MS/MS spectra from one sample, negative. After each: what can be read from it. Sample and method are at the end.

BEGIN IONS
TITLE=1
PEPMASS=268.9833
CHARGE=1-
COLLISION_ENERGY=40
116.9946 146 C5F3-
154.9915 186
178.9915 120
200.8802 128
209.0025 135
220.9830 185
228.9884 994
240.9886 196
248.9971 787
268.9838 999 C8HF7NaO- precursor
END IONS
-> Ion C8HF7NaO-, likely [M+Na-2H]- of C8H3F7O; structure open. Another ion of the same compound would help confirm this. The spectrum may be mixed. RT 6.3 min.

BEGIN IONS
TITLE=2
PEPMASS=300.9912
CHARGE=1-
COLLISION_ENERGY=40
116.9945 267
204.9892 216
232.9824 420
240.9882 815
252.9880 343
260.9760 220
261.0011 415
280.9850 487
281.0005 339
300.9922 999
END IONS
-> Ranked ion formulas (unconfirmed): C10H6FN2O6S-, score 0.43. Precursor loses HF to 280.9850, CH4S to 252.9880. RT 6.3 min.

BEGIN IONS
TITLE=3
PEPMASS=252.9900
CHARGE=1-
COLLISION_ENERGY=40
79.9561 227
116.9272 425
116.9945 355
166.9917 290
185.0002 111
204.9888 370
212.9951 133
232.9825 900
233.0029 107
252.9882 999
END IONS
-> Likely copper adduct ion: CuC9H11O3Na-. The spectrum may be mixed. RT 6.3 min.

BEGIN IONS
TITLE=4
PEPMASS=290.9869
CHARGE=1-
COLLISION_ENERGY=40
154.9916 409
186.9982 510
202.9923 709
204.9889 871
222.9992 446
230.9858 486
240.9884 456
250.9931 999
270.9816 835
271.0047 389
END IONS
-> Precursor loses HF to 270.9816. The spectrum may be mixed. RT 6.3 min.

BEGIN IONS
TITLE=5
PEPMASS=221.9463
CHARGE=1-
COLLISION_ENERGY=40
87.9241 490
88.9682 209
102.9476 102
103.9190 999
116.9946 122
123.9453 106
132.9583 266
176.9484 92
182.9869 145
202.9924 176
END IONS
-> Reads as inorganic or metal-containing ion. RT 6.3 min.

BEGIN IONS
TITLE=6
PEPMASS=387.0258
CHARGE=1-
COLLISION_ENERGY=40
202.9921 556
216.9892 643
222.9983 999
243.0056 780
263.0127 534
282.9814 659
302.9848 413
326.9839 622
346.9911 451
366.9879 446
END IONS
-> Ranked ion formulas (unconfirmed): C15H10F3N2O5S-, score 0.09. The spectrum may be mixed. RT 6.3 min.

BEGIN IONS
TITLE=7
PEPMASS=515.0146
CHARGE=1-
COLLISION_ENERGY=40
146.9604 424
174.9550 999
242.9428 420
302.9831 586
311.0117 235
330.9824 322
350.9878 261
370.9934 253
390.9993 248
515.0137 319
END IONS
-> Reads as inorganic or metal-containing ion. A better scan would help confirm this. The spectrum may be mixed. RT 6.3 min.

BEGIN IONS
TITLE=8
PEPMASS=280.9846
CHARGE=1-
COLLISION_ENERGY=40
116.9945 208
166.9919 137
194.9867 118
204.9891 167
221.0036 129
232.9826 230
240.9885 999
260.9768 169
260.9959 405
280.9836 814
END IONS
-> No annotation. The spectrum may be mixed. RT 6.3 min.

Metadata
Source: Edwardsiella tarda
Mass spectrometer: Agilent 6470A
Preparation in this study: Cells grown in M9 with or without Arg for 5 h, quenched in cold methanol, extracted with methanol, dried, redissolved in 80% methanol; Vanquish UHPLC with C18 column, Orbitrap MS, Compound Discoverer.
Medium: M9 minimal medium
Time: 5 h
Treatment: exogenous L-arginine
Strain: ATCC 15947
Material: Bacterial cells
Dataset: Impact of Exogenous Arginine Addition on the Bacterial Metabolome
